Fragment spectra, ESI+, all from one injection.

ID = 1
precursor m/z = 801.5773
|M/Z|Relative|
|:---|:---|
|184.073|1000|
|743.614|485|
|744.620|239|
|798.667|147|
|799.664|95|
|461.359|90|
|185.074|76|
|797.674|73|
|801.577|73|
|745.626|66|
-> Ion formula probably C43H82N2O9P+. tR 10.3 min.
Assigned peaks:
461.359: C24H49N2O6+
801.577: C43H82N2O9P+ precursor

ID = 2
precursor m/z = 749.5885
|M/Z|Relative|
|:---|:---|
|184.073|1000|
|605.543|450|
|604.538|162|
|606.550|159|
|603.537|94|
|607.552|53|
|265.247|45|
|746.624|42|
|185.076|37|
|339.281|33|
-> A weak lead: PC 33:0, C41H82NO8P, [M+H]+. The selected precursor is its M+1 isotope peak. (p = 0.70). tR 9.4 min.

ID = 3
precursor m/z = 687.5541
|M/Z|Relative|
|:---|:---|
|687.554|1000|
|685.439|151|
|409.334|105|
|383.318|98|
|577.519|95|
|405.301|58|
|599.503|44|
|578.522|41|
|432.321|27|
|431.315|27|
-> Ion formula C41H76NaO6+; adduct and structure open. Likely class: Glycerolipids. (p = 1.00). tR 11.4 min.
Assigned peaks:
383.318: C23H43O4+
405.301: C25H41O4+
431.315: C25H44NaO4+
687.554: C41H76NaO6+ precursor

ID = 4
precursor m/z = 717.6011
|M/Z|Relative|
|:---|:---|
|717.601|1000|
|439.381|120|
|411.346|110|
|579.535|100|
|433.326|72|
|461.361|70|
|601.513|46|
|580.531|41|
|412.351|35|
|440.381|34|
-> Ion formula C43H82NaO6+; adduct and structure open. This scan alone may not settle the call. tR 10.7 min.

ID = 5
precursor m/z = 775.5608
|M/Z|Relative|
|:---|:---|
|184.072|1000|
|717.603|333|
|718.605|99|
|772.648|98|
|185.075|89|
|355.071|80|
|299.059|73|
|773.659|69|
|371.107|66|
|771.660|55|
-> Ion formula probably C41H80N2O9P+. (p = 0.89). tR 10.5 min.

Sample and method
Instrument: maXis
This injection: run type: blank; method: C18 reverse phase, positive ESI, maXis Impact
Study: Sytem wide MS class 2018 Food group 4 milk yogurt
Keywords: yogurt, milk, food, GFOP
MassIVE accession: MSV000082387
